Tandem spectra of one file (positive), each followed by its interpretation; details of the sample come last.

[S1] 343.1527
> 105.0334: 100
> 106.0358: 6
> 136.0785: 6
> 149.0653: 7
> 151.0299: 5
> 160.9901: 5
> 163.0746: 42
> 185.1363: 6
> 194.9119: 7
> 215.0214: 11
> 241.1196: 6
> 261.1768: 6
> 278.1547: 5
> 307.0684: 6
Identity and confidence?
Likely Di(propylene glycol) dibenzoate, CC(COCC(C)OC(=O)c1ccccc1)OC(=O)c1ccccc1 or a close isomer (C20H22O5, [M+H]+). It comes off at 6.5 min.
Candidates for C20H22O5 [M+H]+, with the chance of each: Di(propylene glycol) dibenzoate, CC(COCC(C)OC(=O)c1ccccc1)OC(=O)c1ccccc1 (0.43); 3-(2-benzoyloxypropoxy)propyl benzoate, CC(COCCCOC(=O)c1ccccc1)OC(=O)c1ccccc1 (0.14); 2-(2-benzoyloxypropoxy)propyl benzoate, CC(COC(=O)c1ccccc1)OCC(C)OC(=O)c1ccccc1 (0.09); something else (0.34)
Assigned peaks: m/z 105.0334 C7H5O+; m/z 163.0746 C10H11O2+ loss of C10H12O3

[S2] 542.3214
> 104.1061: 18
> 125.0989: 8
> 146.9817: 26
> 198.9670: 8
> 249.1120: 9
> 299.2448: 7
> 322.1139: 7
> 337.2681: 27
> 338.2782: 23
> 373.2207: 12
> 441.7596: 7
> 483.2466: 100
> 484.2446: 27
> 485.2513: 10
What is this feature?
Tentative composition C28H49NO7P+. It comes off at 6.5 min.

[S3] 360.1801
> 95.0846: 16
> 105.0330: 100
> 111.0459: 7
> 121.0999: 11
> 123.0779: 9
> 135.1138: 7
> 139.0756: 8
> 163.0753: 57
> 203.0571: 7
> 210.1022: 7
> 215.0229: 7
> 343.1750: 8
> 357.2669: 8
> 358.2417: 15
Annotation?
Tentative composition C20H26NO5+. It comes off at 6.5 min.
Assigned peaks: m/z 95.0846 C7H11+; m/z 105.0330 C7H5O+; m/z 121.0999 C9H13+; m/z 139.0756 C8H11O2+; m/z 163.0753 C10H11O2+ loss of C10H15NO3

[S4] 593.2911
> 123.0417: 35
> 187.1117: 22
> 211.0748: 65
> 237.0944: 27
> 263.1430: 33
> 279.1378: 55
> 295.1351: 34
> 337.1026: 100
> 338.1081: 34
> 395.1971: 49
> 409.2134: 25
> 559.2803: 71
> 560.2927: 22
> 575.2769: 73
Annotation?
Unknown. It comes off at 6.6 min.

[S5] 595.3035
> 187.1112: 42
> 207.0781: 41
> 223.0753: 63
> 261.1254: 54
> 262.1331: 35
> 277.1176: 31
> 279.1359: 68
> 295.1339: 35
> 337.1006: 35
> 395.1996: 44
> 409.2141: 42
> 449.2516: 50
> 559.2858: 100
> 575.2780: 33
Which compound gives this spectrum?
Likely formula C38H42O6 ([M+H]+, ion C38H43O6+). It comes off at 6.6 min.

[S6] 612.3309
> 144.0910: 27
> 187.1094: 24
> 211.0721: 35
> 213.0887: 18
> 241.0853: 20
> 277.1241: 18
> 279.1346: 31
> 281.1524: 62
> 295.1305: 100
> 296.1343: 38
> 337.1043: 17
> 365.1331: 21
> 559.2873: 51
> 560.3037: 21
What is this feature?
Tentative composition C38H46NO6+. Another ion of the same compound would help confirm this. It comes off at 6.6 min.

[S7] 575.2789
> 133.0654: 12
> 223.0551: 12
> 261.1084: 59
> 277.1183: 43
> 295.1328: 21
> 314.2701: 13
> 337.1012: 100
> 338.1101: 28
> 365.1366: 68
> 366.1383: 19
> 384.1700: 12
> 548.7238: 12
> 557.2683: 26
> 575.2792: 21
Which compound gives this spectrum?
Losses from the precursor: H2O to 557.2683. It comes off at 6.7 min.

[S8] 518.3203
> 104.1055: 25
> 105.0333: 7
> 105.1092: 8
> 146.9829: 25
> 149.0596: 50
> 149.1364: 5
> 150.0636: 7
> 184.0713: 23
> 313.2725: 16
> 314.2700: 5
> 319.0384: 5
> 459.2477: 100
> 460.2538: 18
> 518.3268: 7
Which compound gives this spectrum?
Likely the lipid LPC 16:0 (C24H50NO7P, [M+Na]+). It comes off at 6.8 min.
Assigned peaks: m/z 105.0333 C7H5O+; m/z 146.9829 C4H4O4P+; m/z 149.0596 C9H9O2+; m/z 313.2725 C19H37O3+; m/z 459.2477 C21H41NaO7P+ loss of C3H9N

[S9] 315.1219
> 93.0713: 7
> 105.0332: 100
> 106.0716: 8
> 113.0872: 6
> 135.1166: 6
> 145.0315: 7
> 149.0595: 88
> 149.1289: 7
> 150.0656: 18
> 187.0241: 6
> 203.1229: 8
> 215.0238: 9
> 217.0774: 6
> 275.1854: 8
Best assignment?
[M+H]+ of C18H18O5; best candidate, uncertain: Diethylene glycol dibenzoate, O=C(OCCOCCOC(=O)c1ccccc1)c1ccccc1. It comes off at 7.0 min.
Candidates for C18H18O5 [M+H]+, with the chance of each: Diethylene glycol dibenzoate, O=C(OCCOCCOC(=O)c1ccccc1)c1ccccc1 (0.65); something else (0.35)
Assigned peaks: m/z 105.0332 C7H5O+; m/z 135.1166 C10H15+ loss of C8H4O5; m/z 149.0595 C9H9O2+ loss of C9H10O3

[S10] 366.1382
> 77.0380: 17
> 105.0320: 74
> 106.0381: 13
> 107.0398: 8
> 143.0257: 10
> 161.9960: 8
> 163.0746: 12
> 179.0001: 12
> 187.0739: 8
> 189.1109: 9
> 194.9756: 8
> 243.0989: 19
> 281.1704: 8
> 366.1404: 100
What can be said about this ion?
Tentative composition C14H24NO10+. Possibly formed in the source. It comes off at 7.1 min.

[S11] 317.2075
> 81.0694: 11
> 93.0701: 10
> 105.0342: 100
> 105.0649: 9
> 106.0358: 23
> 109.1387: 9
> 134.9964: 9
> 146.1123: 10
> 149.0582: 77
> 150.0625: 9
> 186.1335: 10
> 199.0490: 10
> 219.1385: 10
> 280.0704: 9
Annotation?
Ion formula C18H30NaO3+; adduct and structure open. Another ion of the same compound would help confirm this. It comes off at 7.1 min.

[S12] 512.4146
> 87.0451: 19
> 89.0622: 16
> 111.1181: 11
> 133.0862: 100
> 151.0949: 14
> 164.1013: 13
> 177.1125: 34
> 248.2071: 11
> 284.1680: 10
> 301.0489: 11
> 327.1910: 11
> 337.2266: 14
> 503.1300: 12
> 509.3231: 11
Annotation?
Tentative composition C26H58NO8+. It comes off at 7.2 min.

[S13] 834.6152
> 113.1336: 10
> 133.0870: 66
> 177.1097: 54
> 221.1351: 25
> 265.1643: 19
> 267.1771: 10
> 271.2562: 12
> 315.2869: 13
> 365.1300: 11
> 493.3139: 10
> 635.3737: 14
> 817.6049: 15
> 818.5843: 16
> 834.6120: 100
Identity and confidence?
Tentative composition C41H88NO15+. This scan alone may not settle the call. It comes off at 7.2 min.

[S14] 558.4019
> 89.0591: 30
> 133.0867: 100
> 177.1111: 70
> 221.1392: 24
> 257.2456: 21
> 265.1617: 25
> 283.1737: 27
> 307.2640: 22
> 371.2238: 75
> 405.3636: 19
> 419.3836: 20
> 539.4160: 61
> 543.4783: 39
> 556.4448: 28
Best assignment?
By mass alone: 89.0591 C4H9O2+. Often a marker: 89.0591 (polyethylene glycol unit); isomers are possible. It comes off at 7.2 min.

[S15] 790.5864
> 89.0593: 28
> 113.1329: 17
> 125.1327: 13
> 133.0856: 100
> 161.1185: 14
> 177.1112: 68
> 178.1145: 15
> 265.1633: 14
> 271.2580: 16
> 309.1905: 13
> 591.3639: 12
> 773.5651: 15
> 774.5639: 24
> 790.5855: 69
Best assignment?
Likely formula C39H80O14 ([M+NH4]+, ion C39H84NO14+). It comes off at 7.3 min.
Candidates for C39H80O14 [M+NH4]+, with the chance of each: CCCCCCCCCCCCCOCCOCCOCCOCCOCCOCCOCCOCCOCCOCCOCCOCCOCCO (0.20); something else (0.80)
Assigned peaks: m/z 89.0593 C4H9O2+; m/z 113.1329 C8H17+; m/z 125.1327 C9H17+; m/z 133.0856 C6H13O3+; m/z 161.1185 C11H15N+•; m/z 177.1112 C8H17O4+; m/z 265.1633 C12H25O6+; m/z 309.1905 C14H29O7+; m/z 790.5855 C39H84NO14+ precursor

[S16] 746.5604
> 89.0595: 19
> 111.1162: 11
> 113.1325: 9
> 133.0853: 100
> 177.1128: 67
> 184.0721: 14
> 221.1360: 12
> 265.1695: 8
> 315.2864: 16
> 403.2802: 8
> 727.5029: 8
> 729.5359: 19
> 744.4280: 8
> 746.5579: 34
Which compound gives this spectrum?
Likely formula C37H76O13 ([M+NH4]+, ion C37H80NO13+). It comes off at 7.3 min.
Candidates for C37H76O13 [M+NH4]+, with the chance of each: CCCCCCCCCCCCCOCCOCCOCCOCCOCCOCCOCCOCCOCCOCCOCCOCCO (0.29); CC(C)CCCCCCCCCCOCCOCCOCCOCCOCCOCCOCCOCCOCCOCCOCCOCCO (0.04); something else (0.67)
Assigned peaks: m/z 89.0595 C4H9O2+; m/z 111.1162 C8H15+; m/z 113.1325 C8H17+; m/z 133.0853 C6H13O3+; m/z 184.0721 C9H12O4+•; m/z 729.5359 C37H77O13+ loss of NH3; m/z 746.5579 C37H80NO13+ precursor

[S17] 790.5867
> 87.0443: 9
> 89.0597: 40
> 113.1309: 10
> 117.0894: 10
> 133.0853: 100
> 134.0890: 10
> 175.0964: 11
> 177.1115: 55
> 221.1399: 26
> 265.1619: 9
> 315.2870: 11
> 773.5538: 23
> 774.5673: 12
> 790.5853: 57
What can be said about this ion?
Tentative composition C39H84NO14+. It comes off at 7.3 min.
Assigned peaks: m/z 87.0443 C4H7O2+; m/z 89.0597 C4H9O2+; m/z 133.0853 C6H13O3+; m/z 175.0964 C8H15O4+; m/z 177.1115 C8H17O4+; m/z 221.1399 C13H19NO2+•; m/z 315.2870 C19H39O3+; m/z 790.5853 C39H84NO14+ precursor

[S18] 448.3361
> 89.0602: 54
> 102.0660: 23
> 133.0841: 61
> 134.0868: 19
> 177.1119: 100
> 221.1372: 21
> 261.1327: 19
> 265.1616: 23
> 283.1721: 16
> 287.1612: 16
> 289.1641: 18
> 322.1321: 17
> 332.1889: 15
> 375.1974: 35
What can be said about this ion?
By mass alone: 89.0602 C4H9O2+. Often a marker: 89.0602 (polyethylene glycol unit); isomers are possible. It comes off at 7.3 min.

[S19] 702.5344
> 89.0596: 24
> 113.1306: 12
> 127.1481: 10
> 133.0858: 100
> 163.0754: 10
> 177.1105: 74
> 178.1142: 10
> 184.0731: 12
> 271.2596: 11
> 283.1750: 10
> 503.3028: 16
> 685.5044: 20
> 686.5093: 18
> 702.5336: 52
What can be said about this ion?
Likely formula C35H72O12 ([M+NH4]+, ion C35H76NO12+). It comes off at 7.3 min.
Candidates for C35H72O12 [M+NH4]+, with the chance of each: CCCCCCCCCCCCCOCCOCCOCCOCCOCCOCCOCCOCCOCCOCCOCCO (0.32); CC(C)CCCCCCCCCCOCCOCCOCCOCCOCCOCCOCCOCCOCCOCCOCCO (0.04); something else (0.64)
Assigned peaks: m/z 89.0596 C4H9O2+; m/z 127.1481 C9H19+; m/z 133.0858 C6H13O3+; m/z 163.0754 C10H11O2+; m/z 184.0731 C9H12O4+•; m/z 283.1750 C12H27O7+; m/z 503.3028 C22H47O12+ loss of C13H29N; m/z 685.5044 C35H73O12+ loss of NH3; m/z 702.5336 C35H76NO12+ precursor

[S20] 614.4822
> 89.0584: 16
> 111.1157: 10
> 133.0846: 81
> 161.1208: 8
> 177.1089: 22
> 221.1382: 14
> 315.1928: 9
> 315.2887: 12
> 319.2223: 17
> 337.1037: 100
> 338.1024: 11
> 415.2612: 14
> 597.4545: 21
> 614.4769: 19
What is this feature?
Tentative composition C31H68NO10+. It comes off at 7.3 min.

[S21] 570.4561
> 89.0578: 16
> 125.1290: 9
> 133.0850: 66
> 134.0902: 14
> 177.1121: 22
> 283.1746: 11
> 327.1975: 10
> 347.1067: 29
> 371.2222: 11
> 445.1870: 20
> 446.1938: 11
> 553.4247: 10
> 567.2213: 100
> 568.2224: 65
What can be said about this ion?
Tentative composition C29H64NO9+. This scan alone may not settle the call. Some main peaks are unassigned, so the spectrum may be mixed. It comes off at 7.4 min.

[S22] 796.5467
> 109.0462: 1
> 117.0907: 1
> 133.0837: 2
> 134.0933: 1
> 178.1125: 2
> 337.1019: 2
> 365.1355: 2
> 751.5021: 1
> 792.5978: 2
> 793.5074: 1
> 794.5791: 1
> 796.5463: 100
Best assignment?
Tentative composition C44H79NO9P+. This scan alone may not settle the call. It comes off at 7.4 min.

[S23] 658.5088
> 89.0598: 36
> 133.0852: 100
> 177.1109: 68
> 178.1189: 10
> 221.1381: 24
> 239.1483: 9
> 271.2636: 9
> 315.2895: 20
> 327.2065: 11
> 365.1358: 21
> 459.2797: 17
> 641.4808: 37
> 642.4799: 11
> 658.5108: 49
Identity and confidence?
[M+NH4]+ of C33H68O11; a weak lead is C13-Alcohol-10-ethoxylate, CCCCCCCCCCCCCOCCOCCOCCOCCOCCOCCOCCOCCOCCOCCO or something close to it. It comes off at 7.4 min.
Candidates for C33H68O11 [M+NH4]+, with the chance of each: C13-Alcohol-10-ethoxylate, CCCCCCCCCCCCCOCCOCCOCCOCCOCCOCCOCCOCCOCCOCCO (0.40); CC(C)CCCCCCCCCCOCCOCCOCCOCCOCCOCCOCCOCCOCCOCCO (0.07); something else (0.53)
Assigned peaks: m/z 89.0598 C4H9O2+; m/z 133.0852 C6H13O3+; m/z 177.1109 C8H17O4+; m/z 221.1381 C10H21O5+; m/z 239.1483 C10H23O6+; m/z 271.2636 C17H35O2+; m/z 315.2895 C19H39O3+; m/z 459.2797 C20H43O11+ loss of C13H29N; m/z 641.4808 C33H69O11+ loss of NH3; m/z 642.4799 C32H68NO11+ loss of CH4; m/z 658.5108 C33H72NO11+ precursor

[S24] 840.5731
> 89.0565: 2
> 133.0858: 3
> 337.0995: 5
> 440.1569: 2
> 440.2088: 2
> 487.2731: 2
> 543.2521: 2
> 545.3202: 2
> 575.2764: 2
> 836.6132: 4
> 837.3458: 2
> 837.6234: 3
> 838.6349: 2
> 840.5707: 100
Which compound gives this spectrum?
By mass alone: 133.0858 C6H13O3+. Often a marker: 133.0858 (polyethylene glycol unit); isomers are possible. It comes off at 7.4 min.

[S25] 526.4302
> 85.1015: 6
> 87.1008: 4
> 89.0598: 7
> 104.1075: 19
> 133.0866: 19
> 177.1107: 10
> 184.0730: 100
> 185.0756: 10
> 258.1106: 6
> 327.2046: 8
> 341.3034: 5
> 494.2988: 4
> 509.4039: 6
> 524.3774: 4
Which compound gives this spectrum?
By mass alone: 104.1075 C5H14NO+, 89.0598 C4H9O2+, 85.1015 C6H13+. Often a marker: 104.1075 (choline); isomers are possible. It comes off at 7.4 min.

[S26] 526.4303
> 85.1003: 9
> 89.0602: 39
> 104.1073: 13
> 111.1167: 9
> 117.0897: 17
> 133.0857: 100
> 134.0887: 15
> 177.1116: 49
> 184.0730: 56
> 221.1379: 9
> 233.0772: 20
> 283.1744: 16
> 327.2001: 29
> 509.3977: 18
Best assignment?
By mass alone: 133.0857 C6H13O3+, 111.1167 C8H15+, 104.1073 C5H14NO+, 89.0602 C4H9O2+, 85.1003 C6H13+. Often a marker: 133.0857 (polyethylene glycol unit), 89.0602 (polyethylene glycol unit); isomers are possible. It comes off at 7.5 min.

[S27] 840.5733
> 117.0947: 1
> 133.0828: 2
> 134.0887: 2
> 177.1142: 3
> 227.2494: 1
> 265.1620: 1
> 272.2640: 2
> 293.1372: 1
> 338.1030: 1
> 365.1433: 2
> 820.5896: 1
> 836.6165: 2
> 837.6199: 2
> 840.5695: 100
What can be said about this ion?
Tentative composition C46H83NO10P+. This scan alone may not settle the call. It comes off at 7.5 min.

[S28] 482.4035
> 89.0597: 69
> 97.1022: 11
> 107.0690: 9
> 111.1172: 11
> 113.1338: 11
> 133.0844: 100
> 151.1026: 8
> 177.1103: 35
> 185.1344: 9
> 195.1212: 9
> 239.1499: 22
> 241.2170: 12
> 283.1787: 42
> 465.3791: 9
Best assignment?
Ion formula C25H56NO7+; adduct and structure open. This scan alone may not settle the call. Some main peaks are unassigned, so the spectrum may be mixed. It comes off at 7.5 min.

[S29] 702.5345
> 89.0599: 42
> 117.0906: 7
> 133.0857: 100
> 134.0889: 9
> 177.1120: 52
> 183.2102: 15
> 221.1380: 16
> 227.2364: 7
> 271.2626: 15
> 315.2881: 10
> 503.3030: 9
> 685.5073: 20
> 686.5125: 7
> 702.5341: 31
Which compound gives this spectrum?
Likely formula C35H72O12 ([M+NH4]+, ion C35H76NO12+). It comes off at 7.6 min.
Candidates for C35H72O12 [M+NH4]+, with the chance of each: CCCCCCCCCCCCCOCCOCCOCCOCCOCCOCCOCCOCCOCCOCCOCCO (0.32); CC(C)CCCCCCCCCCOCCOCCOCCOCCOCCOCCOCCOCCOCCOCCOCCO (0.04); something else (0.64)
Assigned peaks: m/z 89.0599 C4H9O2+; m/z 117.0906 C6H13O2+; m/z 133.0857 C6H13O3+; m/z 177.1120 C8H17O4+; m/z 183.2102 C13H27+; m/z 221.1380 C10H21O5+; m/z 227.2364 C15H31O+; m/z 271.2626 C17H35O2+; m/z 315.2881 C19H39O3+; m/z 503.3030 C22H47O12+ loss of C13H29N; m/z 685.5073 C35H73O12+ loss of NH3; m/z 702.5341 C35H76NO12+ precursor

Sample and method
Species: Homo sapiens
Instrument: maXis
Study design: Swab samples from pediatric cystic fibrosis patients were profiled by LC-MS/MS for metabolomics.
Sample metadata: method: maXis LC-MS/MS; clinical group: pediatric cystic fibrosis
Title: Pediatric CF samples
MassIVE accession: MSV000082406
